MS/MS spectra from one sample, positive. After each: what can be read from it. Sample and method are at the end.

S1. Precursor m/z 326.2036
98.0594 | 112 C5H8NO+
116.0697 | 759 C5H10NO2+
126.0533 | 33
127.0861 | 48 C6H11N2O+ (C10H17NO3 lost)
141.1017 | 50 C7H13N2O+ (C9H15NO3 lost)
142.0853 | 36
166.0619 | 33
183.1494 | 115 C10H19N2O+ (C6H9NO3 lost)
186.1235 | 50 C8H16N3O2+ (C8H12O2 lost)
187.1075 | 151 C8H15N2O3+ (C8H13NO lost)
211.1437 | 73 C11H19N2O2+ (C5H9NO2 lost)
213.1232 | 999 C10H17N2O3+ (C6H11NO lost)
214.1262 | 105
Result: [M+H]+ of C16H27N3O4; a weak lead is Ile-Pro-Pro, CCC(C)C(N)C(=O)N1CCCC1C(=O)N1CCCC1C(=O)O or something close to it. Likely class: Polypeptides. Eluted at 1.8 min.
Structure candidates for C16H27N3O4 [M+H]+, most likely first: Ile-Pro-Pro, CCC(C)C(N)C(=O)N1CCCC1C(=O)N1CCCC1C(=O)O (38%) | Leu-Pro-Pro, CC(C)CC(N)C(=O)N1CCCC1C(=O)N1CCCC1C(=O)O (30%) | something else (32%)

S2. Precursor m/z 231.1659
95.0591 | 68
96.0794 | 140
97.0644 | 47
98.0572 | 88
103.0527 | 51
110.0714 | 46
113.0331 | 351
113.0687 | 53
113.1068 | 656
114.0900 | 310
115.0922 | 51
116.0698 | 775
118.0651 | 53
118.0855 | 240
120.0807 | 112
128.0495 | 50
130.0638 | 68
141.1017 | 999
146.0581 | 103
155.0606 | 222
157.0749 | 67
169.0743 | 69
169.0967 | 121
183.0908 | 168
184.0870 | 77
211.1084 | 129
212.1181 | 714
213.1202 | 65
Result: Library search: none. No formula scored well. Low-mass fragments fit 113.1068 C6H13N2+. Eluted at 1.7 min.

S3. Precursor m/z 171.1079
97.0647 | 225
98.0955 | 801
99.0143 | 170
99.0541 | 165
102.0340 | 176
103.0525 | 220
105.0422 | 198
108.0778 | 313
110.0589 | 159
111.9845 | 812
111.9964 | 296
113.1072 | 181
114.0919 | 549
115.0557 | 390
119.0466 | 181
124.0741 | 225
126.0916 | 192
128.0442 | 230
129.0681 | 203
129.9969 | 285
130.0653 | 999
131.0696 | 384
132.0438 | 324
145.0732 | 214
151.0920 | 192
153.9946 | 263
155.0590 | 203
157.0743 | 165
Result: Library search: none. No formula scored well. Low-mass fragments fit 98.0955 C6H12N+. Eluted at 1.7 min.

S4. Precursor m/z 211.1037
98.0595 | 144 C5H8NO+ (C5H7NO2 lost)
102.9294 | 77
113.0343 | 219 C4H5N2O2+ (C6H10O lost)
113.1055 | 411 C6H13N2+ (C4H2O3 lost)
114.0918 | 299 C6H12NO+ (C4H3NO2 lost)
116.0710 | 198 C5H10NO2+ (C5H5NO lost)
120.0797 | 127 C8H10N+ (C2H5NO3 lost)
131.0480 | 124 C9H7O+ (CH8N2O2 lost)
132.0802 | 131 C9H10N+ (CH5NO3 lost)
132.1015 | 497
138.1255 | 217
141.0640 | 146 C6H9N2O2+ (C4H6O lost)
141.1020 | 999 C7H13N2O+ (C3H2O2 lost)
144.0430 | 296 C9H6NO+ (CH9NO2 lost)
144.0623 | 95
148.0746 | 80 C9H10NO+ (CH5NO2 lost)
150.0914 | 154 C9H12NO+ (CH3NO2 lost)
155.1161 | 93 C8H15N2O+ (C2O2 lost)
165.1033 | 83
165.1366 | 99
168.0488 | 140
169.0983 | 128
183.1491 | 304
192.1000 | 135
193.0741 | 83
193.1353 | 89
197.1261 | 179
209.1273 | 99
Result: Best ion formula, uncertain: C10H15N2O3+. This scan alone may not settle the call. Eluted at 1.8 min.

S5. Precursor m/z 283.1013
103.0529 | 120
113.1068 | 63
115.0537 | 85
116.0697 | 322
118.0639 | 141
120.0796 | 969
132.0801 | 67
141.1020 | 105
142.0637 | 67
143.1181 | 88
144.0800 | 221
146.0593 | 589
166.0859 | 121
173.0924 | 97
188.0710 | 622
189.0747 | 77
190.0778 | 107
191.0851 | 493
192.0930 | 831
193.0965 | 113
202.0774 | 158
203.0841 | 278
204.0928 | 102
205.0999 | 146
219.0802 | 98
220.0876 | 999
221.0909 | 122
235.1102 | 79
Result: Best ion formula, uncertain: C14H16N2NaO3+. This ion alone may not settle the call. Eluted at 1.7 min.

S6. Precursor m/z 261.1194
96.0434 | 37
98.0590 | 222 C5H8NO+ (C9H9NO2 lost)
107.0480 | 999 C7H7O+ (C7H10N2O2 lost)
108.0510 | 59
113.0699 | 110 C5H9N2O+ (C9H8O2 lost)
119.0481 | 97 C8H7O+ (C6H10N2O2 lost)
136.0750 | 566 C8H10NO+ (C6H7NO2 lost)
137.0774 | 51
147.0432 | 46 C9H7O2+ (C5H10N2O lost)
154.0732 | 200
155.0810 | 147 C7H11N2O2+ (C7H6O lost)
188.1068 | 33
Result: [M+H]+ of C14H16N2O3; probably cyclo(tyrosyl-prolyl), O=C1NC(Cc2ccc(O)cc2)C(=O)N2CCCC12 or a near isomer. Eluted at 1.8 min.
Structure candidates for C14H16N2O3 [M+H]+, most likely first: cyclo(tyrosyl-prolyl), O=C1NC(Cc2ccc(O)cc2)C(=O)N2CCCC12 (87%) | O=C1NC2CCCN(C2=O)C1Cc1ccc(O)cc1 (4%) | something else (9%)

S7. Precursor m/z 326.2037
98.0588 | 143 C5H8NO+
116.0697 | 685 C5H10NO2+
117.0732 | 40
126.0547 | 40
141.1024 | 44 C7H13N2O+ (C9H15NO3 lost)
183.1492 | 82 C10H19N2O+ (C6H9NO3 lost)
186.1230 | 42 C8H16N3O2+ (C8H12O2 lost)
187.1072 | 102 C8H15N2O3+ (C8H13NO lost)
211.1436 | 67 C11H19N2O2+ (C5H9NO2 lost)
213.1233 | 999 C10H17N2O3+ (C6H11NO lost)
214.1264 | 95
Result: [M+H]+ of C16H27N3O4; a weak lead is Ile-Pro-Pro, CCC(C)C(N)C(=O)N1CCCC1C(=O)N1CCCC1C(=O)O or something close to it. Eluted at 1.7 min.
Structure candidates for C16H27N3O4 [M+H]+, most likely first: Ile-Pro-Pro, CCC(C)C(N)C(=O)N1CCCC1C(=O)N1CCCC1C(=O)O (38%) | Leu-Pro-Pro, CC(C)CC(N)C(=O)N1CCCC1C(=O)N1CCCC1C(=O)O (30%) | something else (32%)

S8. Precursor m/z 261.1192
96.0435 | 37
98.0591 | 206 C5H8NO+ (C9H9NO2 lost)
107.0481 | 999 C7H7O+ (C7H10N2O2 lost)
108.0515 | 88
113.0697 | 112 C5H9N2O+ (C9H8O2 lost)
119.0483 | 104 C8H7O+ (C6H10N2O2 lost)
120.0799 | 41 C8H10N+ (C6H7NO3 lost)
136.0749 | 557 C8H10NO+ (C6H7NO2 lost)
137.0782 | 53
147.0433 | 33
153.0654 | 31
154.0730 | 205
155.0809 | 170 C7H11N2O2+ (C7H6O lost)
261.1231 | 73 precursor
Result: [M+H]+ of C14H16N2O3; probably cyclo(tyrosyl-prolyl), O=C1NC(Cc2ccc(O)cc2)C(=O)N2CCCC12 or a near isomer. Eluted at 1.7 min.
Structure candidates for C14H16N2O3 [M+H]+, most likely first: cyclo(tyrosyl-prolyl), O=C1NC(Cc2ccc(O)cc2)C(=O)N2CCCC12 (87%) | O=C1NC2CCCN(C2=O)C1Cc1ccc(O)cc1 (4%) | something else (9%)

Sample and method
Organism or sample type: Photorhabdus or Xenorhabdus
Mass spectrometer: impact
Preparation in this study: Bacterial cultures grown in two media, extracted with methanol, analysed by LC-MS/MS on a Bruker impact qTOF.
Method: Bruker impact qTOF LC-MS/MS
Material: bacterial culture extract
Extract: methanol
Data set: PhotoXeno Thai screen
Keywords: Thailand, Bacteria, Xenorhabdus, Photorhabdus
